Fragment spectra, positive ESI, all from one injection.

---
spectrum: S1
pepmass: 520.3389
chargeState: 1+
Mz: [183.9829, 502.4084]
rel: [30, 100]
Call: Best ion formula, uncertain: C26H51NO7P+. A better scan would help confirm this. Much of the strong signal is not assigned to this ion. Eluted at 82.6 min. CE 35.

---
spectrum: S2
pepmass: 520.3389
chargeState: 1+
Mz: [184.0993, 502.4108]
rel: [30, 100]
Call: Best ion formula, uncertain: C26H51NO7P+. A better scan would help confirm this. Much of the strong signal is not assigned to this ion. Eluted at 82.7 min. CE 35.

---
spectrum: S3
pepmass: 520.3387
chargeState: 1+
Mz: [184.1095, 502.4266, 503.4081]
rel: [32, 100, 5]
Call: Best ion formula, uncertain: C26H51NO7P+. A better scan would help confirm this. Much of the strong signal is not assigned to this ion. Eluted at 82.8 min. CE 35.

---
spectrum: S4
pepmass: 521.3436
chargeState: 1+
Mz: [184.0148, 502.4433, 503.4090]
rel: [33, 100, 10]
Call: Best ion formula, uncertain: C26H51NO7P+. What was isolated is the M+1 isotope of that ion. Eluted at 82.9 min. CE 35.

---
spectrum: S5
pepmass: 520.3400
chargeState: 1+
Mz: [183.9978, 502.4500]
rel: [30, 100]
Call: Best ion formula, uncertain: C26H51NO7P+. A better scan would help confirm this. Much of the strong signal is not assigned to this ion. Eluted at 83.1 min. CE 35.

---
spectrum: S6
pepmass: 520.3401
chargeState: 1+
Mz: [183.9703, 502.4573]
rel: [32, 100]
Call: Best ion formula, uncertain: C26H51NO7P+. A better scan would help confirm this. Much of the strong signal is not assigned to this ion. Eluted at 83.1 min. CE 35.

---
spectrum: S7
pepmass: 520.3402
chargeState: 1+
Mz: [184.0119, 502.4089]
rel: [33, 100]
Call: Best ion formula, uncertain: C26H51NO7P+. A better scan would help confirm this. Much of the strong signal is not assigned to this ion. Eluted at 83.2 min. CE 35.

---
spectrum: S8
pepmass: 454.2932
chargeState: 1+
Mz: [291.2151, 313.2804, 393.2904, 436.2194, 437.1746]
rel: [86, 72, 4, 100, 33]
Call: Best ion formula, uncertain: C21H45NO7P+. Eluted at 83.2 min. CE 35.

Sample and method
Listed for the study as a whole: Petroselinum crispum, blank sample
Instrument: LTQ-FT (Thermo Fisher Scientific)
Run details: cultivar: Paramount; treatment: cultivation shelf grown, 34S labeled; organism: Petroselinum crispum
Data set: LC-MS analysis of parsley
Accession: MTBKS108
